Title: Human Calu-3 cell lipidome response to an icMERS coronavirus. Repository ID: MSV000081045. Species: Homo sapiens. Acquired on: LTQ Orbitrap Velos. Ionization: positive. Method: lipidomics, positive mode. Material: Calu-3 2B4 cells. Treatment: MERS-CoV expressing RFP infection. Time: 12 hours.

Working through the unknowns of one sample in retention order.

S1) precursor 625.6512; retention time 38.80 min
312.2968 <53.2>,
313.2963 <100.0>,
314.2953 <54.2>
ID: Best ion formula, uncertain: C40H83N2O2+. What was isolated is the M+2 isotope of that ion.

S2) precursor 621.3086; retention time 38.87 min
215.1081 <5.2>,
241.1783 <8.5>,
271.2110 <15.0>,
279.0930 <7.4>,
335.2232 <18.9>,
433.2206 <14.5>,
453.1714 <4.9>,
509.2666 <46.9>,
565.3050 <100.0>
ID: The ion is C33H51O7P2+. A better scan would help confirm this. Some main peaks are unassigned, so the spectrum may be mixed.

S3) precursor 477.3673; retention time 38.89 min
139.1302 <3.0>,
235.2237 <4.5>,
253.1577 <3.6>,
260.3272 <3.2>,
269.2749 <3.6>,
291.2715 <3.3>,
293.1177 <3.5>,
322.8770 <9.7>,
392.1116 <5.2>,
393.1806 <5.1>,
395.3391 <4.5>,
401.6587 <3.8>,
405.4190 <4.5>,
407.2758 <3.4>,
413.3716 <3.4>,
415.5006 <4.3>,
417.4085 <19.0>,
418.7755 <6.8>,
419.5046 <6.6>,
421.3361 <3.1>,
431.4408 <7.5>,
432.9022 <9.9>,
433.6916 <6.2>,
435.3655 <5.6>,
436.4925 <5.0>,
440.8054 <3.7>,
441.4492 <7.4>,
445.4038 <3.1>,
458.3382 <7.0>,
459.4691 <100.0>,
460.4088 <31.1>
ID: Best ion formula, uncertain: C28H49N2O4+. A better scan would help confirm this. Some main peaks are unassigned, so the spectrum may be mixed.

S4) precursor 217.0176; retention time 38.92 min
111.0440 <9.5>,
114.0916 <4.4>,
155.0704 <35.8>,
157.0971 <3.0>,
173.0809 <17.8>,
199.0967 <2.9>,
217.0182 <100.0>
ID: No annotation.

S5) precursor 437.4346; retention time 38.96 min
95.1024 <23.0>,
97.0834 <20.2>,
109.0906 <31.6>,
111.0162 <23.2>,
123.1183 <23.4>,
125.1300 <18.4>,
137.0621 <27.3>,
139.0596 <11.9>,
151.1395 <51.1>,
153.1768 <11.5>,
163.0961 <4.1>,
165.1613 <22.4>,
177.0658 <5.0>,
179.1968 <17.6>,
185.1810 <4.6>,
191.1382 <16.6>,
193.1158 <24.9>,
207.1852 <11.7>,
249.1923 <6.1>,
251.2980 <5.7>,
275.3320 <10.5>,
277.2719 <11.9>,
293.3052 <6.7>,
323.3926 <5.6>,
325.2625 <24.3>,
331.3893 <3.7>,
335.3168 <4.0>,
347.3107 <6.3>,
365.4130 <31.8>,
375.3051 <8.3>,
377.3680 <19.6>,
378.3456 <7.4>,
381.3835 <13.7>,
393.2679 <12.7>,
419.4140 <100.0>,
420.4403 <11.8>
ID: The ion is C29H57O2+. A better scan would help confirm this. Some main peaks are unassigned, so the spectrum may be mixed.

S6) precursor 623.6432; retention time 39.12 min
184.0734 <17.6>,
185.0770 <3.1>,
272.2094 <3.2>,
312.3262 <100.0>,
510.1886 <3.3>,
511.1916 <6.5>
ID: Best ion formula, uncertain: C40H83N2O2+. A better scan would help confirm this.

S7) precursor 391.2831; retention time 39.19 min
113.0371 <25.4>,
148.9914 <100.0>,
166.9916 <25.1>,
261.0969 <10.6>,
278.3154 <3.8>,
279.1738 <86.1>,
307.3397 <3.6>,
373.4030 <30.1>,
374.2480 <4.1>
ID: Best ion formula, uncertain: C24H39O4+. A better scan would help confirm this. Some main peaks are unassigned, so the spectrum may be mixed.

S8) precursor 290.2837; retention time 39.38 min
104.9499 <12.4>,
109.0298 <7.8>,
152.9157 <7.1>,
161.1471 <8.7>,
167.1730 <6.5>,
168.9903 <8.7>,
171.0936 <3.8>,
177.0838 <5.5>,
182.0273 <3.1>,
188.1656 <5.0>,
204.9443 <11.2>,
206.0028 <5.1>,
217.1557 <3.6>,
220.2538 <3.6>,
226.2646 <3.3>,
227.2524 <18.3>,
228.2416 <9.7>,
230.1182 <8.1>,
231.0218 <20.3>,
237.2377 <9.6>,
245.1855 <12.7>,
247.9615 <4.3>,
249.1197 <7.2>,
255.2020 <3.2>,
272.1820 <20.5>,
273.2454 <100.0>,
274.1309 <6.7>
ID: Best ion formula, uncertain: C20H36N+.

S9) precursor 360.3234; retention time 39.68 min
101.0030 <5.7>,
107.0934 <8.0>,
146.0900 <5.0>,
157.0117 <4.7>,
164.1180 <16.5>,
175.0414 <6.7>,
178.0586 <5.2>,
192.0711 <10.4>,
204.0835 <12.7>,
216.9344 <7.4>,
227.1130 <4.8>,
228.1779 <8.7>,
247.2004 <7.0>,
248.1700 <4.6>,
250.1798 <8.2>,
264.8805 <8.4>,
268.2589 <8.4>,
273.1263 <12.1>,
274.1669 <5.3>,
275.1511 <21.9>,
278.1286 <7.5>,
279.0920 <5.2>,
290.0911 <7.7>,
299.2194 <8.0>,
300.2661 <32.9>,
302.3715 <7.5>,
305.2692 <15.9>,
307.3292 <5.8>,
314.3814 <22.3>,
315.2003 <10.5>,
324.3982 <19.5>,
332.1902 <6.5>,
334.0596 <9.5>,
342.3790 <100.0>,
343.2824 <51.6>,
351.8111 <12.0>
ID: Best ion formula, uncertain: C22H43NNaO+. Another ion of the same compound would help confirm this.

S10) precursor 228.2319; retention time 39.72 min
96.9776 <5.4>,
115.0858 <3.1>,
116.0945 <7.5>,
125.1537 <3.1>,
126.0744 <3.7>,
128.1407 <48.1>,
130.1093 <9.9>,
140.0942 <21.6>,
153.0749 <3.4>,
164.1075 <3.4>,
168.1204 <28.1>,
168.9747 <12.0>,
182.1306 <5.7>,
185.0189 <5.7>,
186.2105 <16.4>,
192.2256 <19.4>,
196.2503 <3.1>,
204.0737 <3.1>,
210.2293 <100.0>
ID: Best ion formula, uncertain: C14H30NO+. A better scan would help confirm this. Some main peaks are unassigned, so the spectrum may be mixed.

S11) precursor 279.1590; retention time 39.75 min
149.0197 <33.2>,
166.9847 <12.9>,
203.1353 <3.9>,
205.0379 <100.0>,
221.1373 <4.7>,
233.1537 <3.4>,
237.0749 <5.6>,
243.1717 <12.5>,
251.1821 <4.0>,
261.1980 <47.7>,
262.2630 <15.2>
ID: The ion is C16H23O4+. A better scan would help confirm this. Some main peaks are unassigned, so the spectrum may be mixed.

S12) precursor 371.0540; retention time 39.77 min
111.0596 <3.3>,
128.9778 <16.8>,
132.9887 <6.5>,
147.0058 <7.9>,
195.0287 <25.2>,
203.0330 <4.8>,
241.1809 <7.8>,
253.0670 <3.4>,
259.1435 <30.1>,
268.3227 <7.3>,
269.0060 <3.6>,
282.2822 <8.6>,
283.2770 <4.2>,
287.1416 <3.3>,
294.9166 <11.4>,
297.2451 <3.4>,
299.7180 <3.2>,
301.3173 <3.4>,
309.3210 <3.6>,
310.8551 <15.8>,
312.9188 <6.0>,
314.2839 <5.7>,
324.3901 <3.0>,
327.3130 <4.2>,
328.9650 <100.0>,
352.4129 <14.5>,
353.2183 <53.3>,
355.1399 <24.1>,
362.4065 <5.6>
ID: Likely metal adduct ion. A better scan would help confirm this.

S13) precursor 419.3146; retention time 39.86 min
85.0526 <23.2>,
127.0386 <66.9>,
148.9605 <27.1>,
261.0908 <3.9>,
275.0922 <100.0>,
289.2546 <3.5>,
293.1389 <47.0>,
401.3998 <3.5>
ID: Best ion formula, uncertain: C26H43O4+. Some main peaks are unassigned, so the spectrum may be mixed.

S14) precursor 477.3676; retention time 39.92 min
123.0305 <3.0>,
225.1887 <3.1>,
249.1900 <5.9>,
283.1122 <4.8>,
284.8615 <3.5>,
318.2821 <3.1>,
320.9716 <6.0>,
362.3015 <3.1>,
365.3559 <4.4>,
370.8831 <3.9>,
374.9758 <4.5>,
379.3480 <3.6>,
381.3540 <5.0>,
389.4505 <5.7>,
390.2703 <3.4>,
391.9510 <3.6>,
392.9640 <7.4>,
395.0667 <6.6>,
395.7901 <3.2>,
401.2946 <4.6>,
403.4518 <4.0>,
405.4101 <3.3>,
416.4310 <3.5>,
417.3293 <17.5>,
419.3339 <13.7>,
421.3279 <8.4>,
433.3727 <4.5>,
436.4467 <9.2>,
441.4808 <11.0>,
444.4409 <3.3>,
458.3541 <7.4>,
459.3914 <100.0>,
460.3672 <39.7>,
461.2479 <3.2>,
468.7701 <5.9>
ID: Best ion formula, uncertain: C28H49N2O4+. A better scan would help confirm this.

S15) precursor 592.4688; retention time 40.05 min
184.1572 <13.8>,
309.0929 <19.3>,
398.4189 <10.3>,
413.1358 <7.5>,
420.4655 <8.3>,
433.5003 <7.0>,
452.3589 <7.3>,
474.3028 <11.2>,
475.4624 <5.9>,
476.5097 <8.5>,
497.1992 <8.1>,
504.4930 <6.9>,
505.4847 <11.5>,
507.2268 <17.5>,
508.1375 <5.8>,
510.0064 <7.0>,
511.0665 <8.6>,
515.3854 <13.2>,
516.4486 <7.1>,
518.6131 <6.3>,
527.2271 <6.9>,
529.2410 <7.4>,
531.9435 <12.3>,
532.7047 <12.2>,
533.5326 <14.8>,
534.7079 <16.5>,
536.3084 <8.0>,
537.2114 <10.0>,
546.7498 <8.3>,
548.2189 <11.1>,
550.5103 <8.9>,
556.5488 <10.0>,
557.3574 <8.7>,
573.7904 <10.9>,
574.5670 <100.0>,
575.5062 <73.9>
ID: The ion is C32H67NO6P+. A better scan would help confirm this. Some main peaks are unassigned, so the spectrum may be mixed.

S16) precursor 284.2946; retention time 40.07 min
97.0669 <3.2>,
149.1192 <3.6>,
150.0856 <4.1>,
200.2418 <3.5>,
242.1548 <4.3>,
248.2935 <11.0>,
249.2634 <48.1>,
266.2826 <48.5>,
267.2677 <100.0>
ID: Best ion formula, uncertain: C18H38NO+. A better scan would help confirm this.
